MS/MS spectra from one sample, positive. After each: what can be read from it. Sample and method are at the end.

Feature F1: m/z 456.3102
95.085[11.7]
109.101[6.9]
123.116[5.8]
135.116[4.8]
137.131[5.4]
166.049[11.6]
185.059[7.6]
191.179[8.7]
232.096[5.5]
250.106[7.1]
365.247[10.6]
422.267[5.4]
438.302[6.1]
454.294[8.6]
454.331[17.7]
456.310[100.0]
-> Ion formula probably C28H42NO4+. Estimated probability 0.63. Observed at 13.5 min.
Fragment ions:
95.085 = C7H11+
109.101 = C8H13+
123.116 = C9H15+
135.116 = C10H15+
137.131 = C10H17+
166.049 = C8H8NO3+
185.059 = C12H9O2+
232.096 = C13H14NO3+
250.106 = C13H16NO4+
365.247 = C25H33O2+ (loss of C3H9NO2)
422.267 = C27H36NO3+ (loss of CH6O)
438.302 = C28H40NO3+ (loss of H2O)
456.310 = C28H42NO4+ (precursor)

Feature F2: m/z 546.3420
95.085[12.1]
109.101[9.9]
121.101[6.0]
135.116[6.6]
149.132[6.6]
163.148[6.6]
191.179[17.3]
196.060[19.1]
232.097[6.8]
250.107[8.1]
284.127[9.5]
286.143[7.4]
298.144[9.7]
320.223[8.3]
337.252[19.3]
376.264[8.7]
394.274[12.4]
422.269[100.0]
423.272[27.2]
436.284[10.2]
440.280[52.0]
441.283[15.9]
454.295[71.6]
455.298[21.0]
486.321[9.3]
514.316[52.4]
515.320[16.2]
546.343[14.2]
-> The ion is C31H48NO7+. Estimated probability 1.00. Observed at 13.5 min.
Fragment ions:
95.085 = C7H11+
109.101 = C8H13+
121.101 = C9H13+
135.116 = C10H15+
149.132 = C11H17+
163.148 = C12H19+
196.060 = C9H10NO4+
232.097 = C13H14NO3+
250.107 = C13H16NO4+
284.127 = C17H18NO3+
286.143 = C17H20NO3+
298.144 = C18H20NO3+
320.223 = C19H30NO3+
337.252 = C24H33O+
394.274 = C26H36NO2+
436.284 = C28H38NO3+
440.280 = C27H38NO4+
454.295 = C28H40NO4+ (loss of C3H8O3)
486.321 = C29H44NO5+ (loss of C2H4O2)
514.316 = C30H44NO6+ (loss of CH4O)
546.343 = C31H48NO7+ (precursor)

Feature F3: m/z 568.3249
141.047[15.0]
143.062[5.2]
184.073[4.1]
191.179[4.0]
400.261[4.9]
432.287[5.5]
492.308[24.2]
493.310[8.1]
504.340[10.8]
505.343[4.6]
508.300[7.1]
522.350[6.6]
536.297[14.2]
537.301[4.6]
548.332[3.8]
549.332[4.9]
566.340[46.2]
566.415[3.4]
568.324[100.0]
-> The ion is C31H47NNaO7+. This ion alone may not settle the call. Observed at 13.5 min.

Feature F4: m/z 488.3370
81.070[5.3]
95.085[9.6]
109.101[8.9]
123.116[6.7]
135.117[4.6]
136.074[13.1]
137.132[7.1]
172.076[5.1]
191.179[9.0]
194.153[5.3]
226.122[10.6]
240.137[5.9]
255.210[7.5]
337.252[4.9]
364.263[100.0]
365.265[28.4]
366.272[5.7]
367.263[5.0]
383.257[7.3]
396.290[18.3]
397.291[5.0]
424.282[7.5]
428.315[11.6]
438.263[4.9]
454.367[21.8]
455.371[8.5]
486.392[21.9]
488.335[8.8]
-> Likely formula C29H45NO5 ([M+H]+, ion C29H46NO5+). Observed at 13.7 min.

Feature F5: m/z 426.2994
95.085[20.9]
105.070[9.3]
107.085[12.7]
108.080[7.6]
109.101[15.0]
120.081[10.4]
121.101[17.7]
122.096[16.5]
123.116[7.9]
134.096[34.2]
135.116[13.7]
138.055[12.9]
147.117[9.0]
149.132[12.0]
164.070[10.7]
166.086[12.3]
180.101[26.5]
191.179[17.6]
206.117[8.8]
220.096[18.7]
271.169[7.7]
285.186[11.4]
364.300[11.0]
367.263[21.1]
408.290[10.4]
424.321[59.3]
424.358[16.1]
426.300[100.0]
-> Ion formula probably C27H40NO3+. Estimated probability 0.59. Observed at 14.1 min.
Fragment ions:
95.085 = C7H11+
105.070 = C8H9+
107.085 = C8H11+
108.080 = C7H10N+
109.101 = C8H13+
120.081 = C8H10N+
121.101 = C9H13+
122.096 = C8H12N+
123.116 = C9H15+
134.096 = C9H12N+
135.116 = C10H15+
138.055 = C7H8NO2+
147.117 = C11H15+
149.132 = C11H17+
164.070 = C9H10NO2+
166.086 = C9H12NO2+
180.101 = C10H14NO2+
206.117 = C12H16NO2+
220.096 = C12H14NO3+
271.169 = C18H23O2+
285.186 = C19H25O2+
364.300 = C26H38N+ (loss of CH2O3)
367.263 = C25H35O2+ (loss of C2H5NO)
408.290 = C27H38NO2+ (loss of H2O)
426.300 = C27H40NO3+ (precursor)

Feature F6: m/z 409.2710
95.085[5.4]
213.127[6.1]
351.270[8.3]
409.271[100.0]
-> Ion formula probably C25H38NaO3+. Estimated probability 0.62. Observed at 14.1 min.
Fragment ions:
95.085 = C7H11+
213.127 = C15H17O+
409.271 = C25H38NaO3+ (precursor)
Candidates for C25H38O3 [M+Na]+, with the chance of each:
14% CC1(C)CCCC2(C)C1CCC1(C)C2CC(O)C2(C)C3COC(=O)C3=CCC12
4% Sesterstatin 4, CC1(C)CCCC2(C)C1CCC1(C)C2CC(O)C2(C)c3cocc3C(O)CC12
4% Asperterpenoid A, CC(C)C1CCC2(C)CCC3(CO)CC4=C(C(=O)O)CCC4C4(C)CC4C3C12
78% not listed

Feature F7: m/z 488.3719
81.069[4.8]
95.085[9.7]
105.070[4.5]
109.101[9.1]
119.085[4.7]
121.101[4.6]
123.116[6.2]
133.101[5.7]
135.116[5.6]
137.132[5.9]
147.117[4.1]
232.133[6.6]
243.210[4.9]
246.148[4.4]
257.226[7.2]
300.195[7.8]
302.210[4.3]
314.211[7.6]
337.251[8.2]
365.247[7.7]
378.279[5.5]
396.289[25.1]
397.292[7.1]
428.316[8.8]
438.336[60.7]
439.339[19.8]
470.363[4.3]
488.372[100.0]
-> Likely formula C30H49NO4 ([M+H]+, ion C30H50NO4+). Estimated probability 0.85. Observed at 14.2 min.
Fragment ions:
81.069 = C6H9+
95.085 = C7H11+
105.070 = C8H9+
109.101 = C8H13+
119.085 = C9H11+
121.101 = C9H13+
123.116 = C9H15+
133.101 = C10H13+
135.116 = C10H15+
137.132 = C10H17+
147.117 = C11H15+
232.133 = C14H18NO2+
243.210 = C18H27+
246.148 = C15H20NO2+
257.226 = C19H29+
300.195 = C19H26NO2+
302.210 = C19H28NO2+
314.211 = C20H28NO2+
428.316 = C27H42NO3+ (loss of C3H8O)
438.336 = C29H44NO2+ (loss of CH6O2)
470.363 = C30H48NO3+ (loss of H2O)
488.372 = C30H50NO4+ (precursor)

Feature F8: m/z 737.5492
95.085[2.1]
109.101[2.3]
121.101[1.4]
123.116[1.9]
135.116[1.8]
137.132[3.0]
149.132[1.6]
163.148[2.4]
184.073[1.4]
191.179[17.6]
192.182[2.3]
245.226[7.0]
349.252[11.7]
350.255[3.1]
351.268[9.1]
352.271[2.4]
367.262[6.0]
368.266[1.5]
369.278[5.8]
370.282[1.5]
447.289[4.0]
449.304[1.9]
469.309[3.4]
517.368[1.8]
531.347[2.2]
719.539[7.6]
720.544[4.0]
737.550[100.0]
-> Ion formula probably C50H73O4+. Estimated probability 0.77. Observed at 14.2 min.
Fragment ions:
95.085 = C7H11+
109.101 = C8H13+
121.101 = C9H13+
123.116 = C9H15+
135.116 = C10H15+
137.132 = C10H17+
149.132 = C11H17+
163.148 = C12H19+
245.226 = C18H29+
349.252 = C25H33O+
351.268 = C25H35O+
367.262 = C25H35O2+
369.278 = C25H37O2+
447.289 = C30H39O3+
449.304 = C30H41O3+
469.309 = C33H41O2+
517.368 = C35H49O3+
531.347 = C35H47O4+
719.539 = C50H71O3+ (loss of H2O)
720.544 = C50H72O3+•
737.550 = C50H73O4+ (precursor)

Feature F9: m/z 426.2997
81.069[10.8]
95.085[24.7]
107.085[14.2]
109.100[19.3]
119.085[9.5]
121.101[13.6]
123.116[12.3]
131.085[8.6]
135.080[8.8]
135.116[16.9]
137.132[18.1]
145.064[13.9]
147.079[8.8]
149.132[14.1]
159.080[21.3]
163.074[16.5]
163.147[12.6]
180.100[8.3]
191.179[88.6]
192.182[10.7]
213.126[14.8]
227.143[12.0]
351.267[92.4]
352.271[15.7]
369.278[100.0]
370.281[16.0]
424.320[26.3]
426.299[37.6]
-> Ion formula probably C27H40NO3+. Estimated probability 0.63. Observed at 14.2 min.
Fragment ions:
81.069 = C6H9+
95.085 = C7H11+
107.085 = C8H11+
109.100 = C8H13+
119.085 = C9H11+
121.101 = C9H13+
123.116 = C9H15+
131.085 = C10H11+
135.080 = C9H11O+
135.116 = C10H15+
137.132 = C10H17+
145.064 = C10H9O+
147.079 = C10H11O+
149.132 = C11H17+
159.080 = C11H11O+
163.074 = C10H11O2+
163.147 = C12H19+
213.126 = C15H17O+
227.143 = C16H19O+
351.267 = C25H35O+ (loss of C2H5NO2)
369.278 = C25H37O2+ (loss of C2H3NO)
426.299 = C27H40NO3+ (precursor)

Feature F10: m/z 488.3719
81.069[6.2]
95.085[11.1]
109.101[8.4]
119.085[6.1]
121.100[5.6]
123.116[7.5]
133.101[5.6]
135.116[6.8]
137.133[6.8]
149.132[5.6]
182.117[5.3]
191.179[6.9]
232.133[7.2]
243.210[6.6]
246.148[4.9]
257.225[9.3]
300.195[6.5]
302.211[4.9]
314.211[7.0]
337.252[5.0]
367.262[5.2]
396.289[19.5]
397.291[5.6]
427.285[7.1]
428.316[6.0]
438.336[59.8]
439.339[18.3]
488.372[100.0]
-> Likely formula C30H49NO4 ([M+H]+, ion C30H50NO4+). Estimated probability 0.85. Observed at 14.2 min.
Fragment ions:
81.069 = C6H9+
95.085 = C7H11+
109.101 = C8H13+
119.085 = C9H11+
121.100 = C9H13+
123.116 = C9H15+
133.101 = C10H13+
135.116 = C10H15+
137.133 = C10H17+
149.132 = C11H17+
182.117 = C10H16NO2+
232.133 = C14H18NO2+
243.210 = C18H27+
246.148 = C15H20NO2+
257.225 = C19H29+
300.195 = C19H26NO2+
302.211 = C19H28NO2+
314.211 = C20H28NO2+
428.316 = C27H42NO3+ (loss of C3H8O)
438.336 = C29H44NO2+ (loss of CH6O2)
488.372 = C30H50NO4+ (precursor)

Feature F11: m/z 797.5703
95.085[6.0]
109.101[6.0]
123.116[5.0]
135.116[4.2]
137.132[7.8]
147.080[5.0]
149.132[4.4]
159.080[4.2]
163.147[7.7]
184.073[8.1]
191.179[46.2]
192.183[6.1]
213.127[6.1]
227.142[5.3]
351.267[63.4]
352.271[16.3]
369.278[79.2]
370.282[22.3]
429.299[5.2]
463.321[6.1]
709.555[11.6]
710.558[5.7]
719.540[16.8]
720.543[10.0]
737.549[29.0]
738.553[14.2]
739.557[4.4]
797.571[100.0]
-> Neutral losses: C2H4O2 to 737.549. Small ions: 163.147 C12H19+, 149.132 C11H17+, 137.132 C10H17+, 135.116 C10H15+, 123.116 C9H15+, 109.101 C8H13+, 95.085 C7H11+. No confident formula. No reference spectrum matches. Observed at 14.2 min.

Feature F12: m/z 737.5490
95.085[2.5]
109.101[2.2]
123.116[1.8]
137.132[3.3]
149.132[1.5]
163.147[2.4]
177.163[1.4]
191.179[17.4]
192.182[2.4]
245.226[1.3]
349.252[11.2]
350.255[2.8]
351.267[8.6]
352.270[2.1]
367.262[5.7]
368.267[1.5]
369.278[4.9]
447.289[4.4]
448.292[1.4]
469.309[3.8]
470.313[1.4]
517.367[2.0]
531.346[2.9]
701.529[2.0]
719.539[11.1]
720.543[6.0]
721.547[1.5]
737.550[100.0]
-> Ion formula probably C50H73O4+. Estimated probability 0.77. Observed at 14.2 min.
Fragment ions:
95.085 = C7H11+
109.101 = C8H13+
123.116 = C9H15+
137.132 = C10H17+
149.132 = C11H17+
163.147 = C12H19+
177.163 = C13H21+
245.226 = C18H29+
349.252 = C25H33O+
351.267 = C25H35O+
367.262 = C25H35O2+
369.278 = C25H37O2+
447.289 = C30H39O3+
469.309 = C33H41O2+
517.367 = C35H49O3+
531.346 = C35H47O4+
701.529 = C50H69O2+ (loss of 2 H2O)
719.539 = C50H71O3+ (loss of H2O)
720.543 = C50H72O3+•
737.550 = C50H73O4+ (precursor)

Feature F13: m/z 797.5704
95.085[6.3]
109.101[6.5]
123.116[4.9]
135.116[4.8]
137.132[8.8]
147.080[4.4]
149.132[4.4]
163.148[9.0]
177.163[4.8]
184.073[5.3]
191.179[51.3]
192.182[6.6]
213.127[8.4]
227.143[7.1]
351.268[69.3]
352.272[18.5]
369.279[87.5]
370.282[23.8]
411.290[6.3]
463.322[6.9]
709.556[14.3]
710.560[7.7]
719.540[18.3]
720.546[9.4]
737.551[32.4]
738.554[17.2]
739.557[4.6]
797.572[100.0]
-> Neutral losses: C2H4O2 to 737.551. Small ions: 163.148 C12H19+, 149.132 C11H17+, 137.132 C10H17+, 135.116 C10H15+, 123.116 C9H15+, 109.101 C8H13+, 95.085 C7H11+. No confident formula. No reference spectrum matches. Observed at 14.3 min.

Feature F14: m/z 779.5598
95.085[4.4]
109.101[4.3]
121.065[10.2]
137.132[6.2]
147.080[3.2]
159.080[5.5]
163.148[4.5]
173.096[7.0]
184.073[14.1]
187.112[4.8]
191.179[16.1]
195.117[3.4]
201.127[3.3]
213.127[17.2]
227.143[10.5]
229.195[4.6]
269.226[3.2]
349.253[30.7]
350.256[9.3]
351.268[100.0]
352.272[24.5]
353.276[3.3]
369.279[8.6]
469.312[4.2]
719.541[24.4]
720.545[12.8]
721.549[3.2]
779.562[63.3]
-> Neutral losses: C2H4O2 to 719.541. Small ions: 137.132 C10H17+, 121.065 C8H9O+. No confident formula. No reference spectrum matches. Observed at 14.3 min.

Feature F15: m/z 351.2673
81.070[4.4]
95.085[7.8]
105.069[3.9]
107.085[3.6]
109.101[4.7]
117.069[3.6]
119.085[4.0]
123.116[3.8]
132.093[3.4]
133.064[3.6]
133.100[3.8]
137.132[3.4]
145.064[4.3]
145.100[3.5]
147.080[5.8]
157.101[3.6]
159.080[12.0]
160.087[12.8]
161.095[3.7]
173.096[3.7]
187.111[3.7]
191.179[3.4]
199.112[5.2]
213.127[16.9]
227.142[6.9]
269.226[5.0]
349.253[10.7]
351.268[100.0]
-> Ion formula probably C25H35O+. Estimated probability 0.78. Observed at 14.3 min.
Fragment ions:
81.070 = C6H9+
95.085 = C7H11+
105.069 = C8H9+
107.085 = C8H11+
109.101 = C8H13+
117.069 = C9H9+
119.085 = C9H11+
123.116 = C9H15+
132.093 = C10H12+•
133.064 = C9H9O+
133.100 = C10H13+
137.132 = C10H17+
145.064 = C10H9O+
145.100 = C11H13+
147.080 = C10H11O+
157.101 = C12H13+
159.080 = C11H11O+
160.087 = C11H12O+•
161.095 = C11H13O+
173.096 = C12H13O+
187.111 = C13H15O+
199.112 = C14H15O+
213.127 = C15H17O+
227.142 = C16H19O+
269.226 = C20H29+ (loss of C5H6O)
351.268 = C25H35O+ (precursor)
Candidates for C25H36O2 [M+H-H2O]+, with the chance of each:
12% CC1(C)CCCC2(C)C1CCC1(C)C2CC(O)C2(C)c3cocc3C=CC12
3% CC1(C)CCCC2(C)C1CCC1(C)C2CC(O)C2(C)c3occc3C=CC12 (in silico)
85% not listed

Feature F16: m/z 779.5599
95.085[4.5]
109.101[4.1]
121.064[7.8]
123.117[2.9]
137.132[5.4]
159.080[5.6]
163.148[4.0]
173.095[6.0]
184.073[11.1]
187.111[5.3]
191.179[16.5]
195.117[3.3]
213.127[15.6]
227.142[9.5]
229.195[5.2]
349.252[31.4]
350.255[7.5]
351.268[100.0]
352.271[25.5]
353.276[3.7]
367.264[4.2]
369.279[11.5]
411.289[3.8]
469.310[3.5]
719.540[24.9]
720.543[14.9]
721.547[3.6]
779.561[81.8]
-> Neutral losses: C2H4O2 to 719.540. Small ions: 137.132 C10H17+. No confident formula. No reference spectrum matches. Observed at 14.3 min.

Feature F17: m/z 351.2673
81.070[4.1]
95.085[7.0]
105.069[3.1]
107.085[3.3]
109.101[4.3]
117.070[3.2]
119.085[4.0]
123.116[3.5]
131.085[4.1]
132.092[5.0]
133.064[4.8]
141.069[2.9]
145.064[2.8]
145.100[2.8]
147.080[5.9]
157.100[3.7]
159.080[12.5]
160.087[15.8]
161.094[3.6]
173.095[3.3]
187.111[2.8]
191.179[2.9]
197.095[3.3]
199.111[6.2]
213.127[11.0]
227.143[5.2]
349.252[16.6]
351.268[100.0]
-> Ion formula probably C25H35O+. Estimated probability 0.78. Observed at 14.4 min.
Fragment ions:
81.070 = C6H9+
95.085 = C7H11+
105.069 = C8H9+
107.085 = C8H11+
109.101 = C8H13+
117.070 = C9H9+
119.085 = C9H11+
123.116 = C9H15+
131.085 = C10H11+
132.092 = C10H12+•
133.064 = C9H9O+
141.069 = C11H9+
145.064 = C10H9O+
145.100 = C11H13+
147.080 = C10H11O+
157.100 = C12H13+
159.080 = C11H11O+
160.087 = C11H12O+•
173.095 = C12H13O+
187.111 = C13H15O+
197.095 = C14H13O+
199.111 = C14H15O+
213.127 = C15H17O+
227.143 = C16H19O+
351.268 = C25H35O+ (precursor)
Candidates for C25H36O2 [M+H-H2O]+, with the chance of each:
12% CC1(C)CCCC2(C)C1CCC1(C)C2CC(O)C2(C)c3cocc3C=CC12
3% CC1(C)CCCC2(C)C1CCC1(C)C2CC(O)C2(C)c3occc3C=CC12 (in silico)
85% not listed

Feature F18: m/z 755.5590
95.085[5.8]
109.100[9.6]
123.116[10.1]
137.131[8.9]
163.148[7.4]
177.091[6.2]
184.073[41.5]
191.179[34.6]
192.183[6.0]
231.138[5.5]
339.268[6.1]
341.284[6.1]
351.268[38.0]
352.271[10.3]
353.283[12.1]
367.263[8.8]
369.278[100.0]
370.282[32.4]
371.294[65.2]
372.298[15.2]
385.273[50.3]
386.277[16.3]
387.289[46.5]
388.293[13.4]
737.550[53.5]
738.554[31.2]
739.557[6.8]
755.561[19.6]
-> Neutral losses: H2O to 737.550. Small ions: 163.148 C12H19+, 137.131 C10H17+, 123.116 C9H15+, 109.100 C8H13+, 95.085 C7H11+. Candidate ion formulas, none certain: C48H76NaO5+ 0.26. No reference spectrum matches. Observed at 14.4 min.

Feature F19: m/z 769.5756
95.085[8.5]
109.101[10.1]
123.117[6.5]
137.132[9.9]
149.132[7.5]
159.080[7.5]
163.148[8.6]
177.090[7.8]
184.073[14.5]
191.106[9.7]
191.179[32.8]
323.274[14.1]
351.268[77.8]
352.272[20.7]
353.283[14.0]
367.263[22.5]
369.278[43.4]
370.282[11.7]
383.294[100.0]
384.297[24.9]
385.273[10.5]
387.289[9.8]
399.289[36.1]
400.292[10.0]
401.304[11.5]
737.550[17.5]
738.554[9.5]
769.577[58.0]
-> Neutral losses: CH4O to 737.550. Small ions: 163.148 C12H19+, 149.132 C11H17+, 137.132 C10H17+, 123.117 C9H15+, 109.101 C8H13+, 95.085 C7H11+. No confident formula. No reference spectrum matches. Observed at 14.4 min.

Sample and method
Organism or sample type: Hyrtios (sponge)
Run details: material: frozen sponge tissue; setting: Solomon Islands; method: C18 reversed phase, positive ESI, Bruker ImpactII Qq-TOF; extract: dichloromethane-methanol (1:1)
Title: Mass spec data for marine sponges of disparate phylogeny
